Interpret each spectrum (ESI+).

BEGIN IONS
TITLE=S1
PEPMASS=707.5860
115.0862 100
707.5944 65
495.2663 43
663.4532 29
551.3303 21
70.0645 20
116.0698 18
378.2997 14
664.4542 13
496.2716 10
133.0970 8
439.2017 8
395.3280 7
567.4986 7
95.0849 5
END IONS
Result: Tentative composition C42H79N2O6+. Estimated probability 0.51. Elutes at 1371 s.
Peak assignments: 707.5944: precursor | 567.4986: C35H67O5+ | 378.2997: C23H40NO3+ | 133.0970: C5H13N2O2+ | 116.0698: C5H10NO2+ | 115.0862: C5H11N2O+ | 95.0849: C7H11+ | 70.0645: C4H8N+

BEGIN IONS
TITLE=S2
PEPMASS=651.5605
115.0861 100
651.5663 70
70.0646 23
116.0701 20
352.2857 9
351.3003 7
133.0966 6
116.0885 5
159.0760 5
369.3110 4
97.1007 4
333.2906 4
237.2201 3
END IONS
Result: [M+H]+ of C39H74N2O5; a weak lead is CCCCCCCCC=CCCCCCCCCCCCC(=O)OC(CCCCC)CCCCCC(=O)NC(CCCN)C(=O)O or something close to it. Likely class: Carboxylic acids and derivatives. Estimated probability 0.52. Elutes at 1366 s.
Peak assignments: 651.5663: precursor | 351.3003: C21H39N2O2+ | 159.0760: C6H11N2O3+ | 133.0966: C5H13N2O2+ | 116.0701: C5H10NO2+ | 115.0861: C5H11N2O+ | 70.0646: C4H8N+

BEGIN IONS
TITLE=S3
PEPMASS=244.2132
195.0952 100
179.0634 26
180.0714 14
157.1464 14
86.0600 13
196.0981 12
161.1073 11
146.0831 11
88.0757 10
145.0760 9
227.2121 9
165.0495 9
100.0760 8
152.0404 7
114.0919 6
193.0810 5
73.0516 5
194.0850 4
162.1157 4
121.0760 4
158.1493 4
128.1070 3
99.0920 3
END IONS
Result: No confident formula. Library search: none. Elutes at 1088 s.

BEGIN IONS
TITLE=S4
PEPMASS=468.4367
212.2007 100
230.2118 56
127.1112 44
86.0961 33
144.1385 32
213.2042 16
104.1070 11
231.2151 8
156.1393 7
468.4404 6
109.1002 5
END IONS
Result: [M+H]+ of C29H57NO3; a weak lead is 2-(hexadecanoylamino)ethyl undecanoate, CCCCCCCCCCCCCCCC(=O)NCCOC(=O)CCCCCCCCCC or something close to it. Likely class: Fatty Acyls. Estimated probability 0.51. Elutes at 1182 s.
Peak assignments: 468.4404: precursor | 230.2118: C13H28NO2+ | 212.2007: C13H26NO+ | 144.1385: C8H18NO+ | 127.1112: C8H15O+ | 109.1002: C8H13+ | 104.1070: C5H14NO+ | 86.0961: C5H12N+

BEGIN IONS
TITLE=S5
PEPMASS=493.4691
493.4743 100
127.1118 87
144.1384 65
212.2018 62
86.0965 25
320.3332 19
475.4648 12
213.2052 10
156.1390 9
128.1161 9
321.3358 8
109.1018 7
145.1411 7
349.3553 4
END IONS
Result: Low-mass fragments fit 144.1384 C8H18NO+, 127.1118 C8H15O+, 86.0965 C5H12N+. No confident formula. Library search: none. Elutes at 1123 s.

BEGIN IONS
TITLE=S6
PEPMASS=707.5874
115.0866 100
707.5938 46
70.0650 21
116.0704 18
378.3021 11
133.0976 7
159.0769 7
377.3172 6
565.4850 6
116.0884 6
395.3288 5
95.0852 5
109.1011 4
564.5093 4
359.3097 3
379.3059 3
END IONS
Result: Likely formula C42H78N2O6 ([M+H]+, ion C42H79N2O6+). Likely class: Carboxylic acids and derivatives. Estimated probability 0.85. Elutes at 1166 s.
Peak assignments: 707.5938: precursor | 378.3021: C26H38N2+• | 159.0769: C6H11N2O3+ | 133.0976: C5H13N2O2+ | 116.0704: C5H10NO2+ | 115.0866: C5H11N2O+ | 109.1011: C8H13+ | 95.0852: C7H11+ | 70.0650: C4H8N+

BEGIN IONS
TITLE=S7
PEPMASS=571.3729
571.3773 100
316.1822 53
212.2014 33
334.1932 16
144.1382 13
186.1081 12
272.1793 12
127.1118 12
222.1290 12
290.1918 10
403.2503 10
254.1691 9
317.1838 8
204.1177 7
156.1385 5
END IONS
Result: Low-mass fragments fit 156.1385 C9H18NO+, 144.1382 C8H18NO+, 127.1118 C8H15O+. No confident formula. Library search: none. Elutes at 1077 s.

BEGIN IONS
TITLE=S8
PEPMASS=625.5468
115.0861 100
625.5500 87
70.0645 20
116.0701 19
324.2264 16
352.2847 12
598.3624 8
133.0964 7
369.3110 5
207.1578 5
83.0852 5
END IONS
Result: Likely formula C37H72N2O5 ([M+H]+, ion C37H73N2O5+). Likely class: Carboxylic acids and derivatives. Estimated probability 0.96. Elutes at 1191 s.
Peak assignments: 625.5500: precursor | 369.3110: C21H41N2O3+ | 352.2847: C21H38NO3+ | 207.1578: C10H23O4+ | 133.0964: C5H13N2O2+ | 116.0701: C5H10NO2+ | 115.0861: C5H11N2O+ | 83.0852: C6H11+ | 70.0645: C4H8N+
Ranked candidates for C37H72N2O5 [M+H]+: CCCCCCCCCCCCCCCC(=O)OC(CCCCCCCCCCCCC)CC(=O)NC(CCCN)C(=O)O, p=0.20 | CCCCCCCCCCCCCCCC(=O)OC(CCCCCCCC)CCCCCCC(=O)NC(CCCN)C(=O)O, p=0.05 | none of these, p=0.75

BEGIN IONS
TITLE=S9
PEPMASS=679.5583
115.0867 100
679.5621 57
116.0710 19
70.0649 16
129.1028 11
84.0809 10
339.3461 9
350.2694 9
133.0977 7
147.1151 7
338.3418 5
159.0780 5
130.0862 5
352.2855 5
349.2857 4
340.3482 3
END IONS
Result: Tentative composition C40H75N2O6+. Another ion of the same compound would help confirm this. Estimated probability 0.59. Elutes at 1065 s.
Peak assignments: 679.5621: precursor | 350.2694: C21H36NO3+ | 349.2857: C21H37N2O2+ | 338.3418: C22H44NO+ | 133.0977: C5H13N2O2+ | 130.0862: C6H12NO2+ | 129.1028: C6H13N2O+ | 116.0710: C5H10NO2+ | 115.0867: C5H11N2O+ | 84.0809: C5H10N+ | 70.0649: C4H8N+

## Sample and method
Organism or sample type: Burkholderia
Instrument: impact
Extract: ethyl acetate
Medium: LB
Genotype: wild type
Time: 48 h
Strain: Burkholderia cenocepacia K56-2
Study: Burkholderia trimethoprim LB
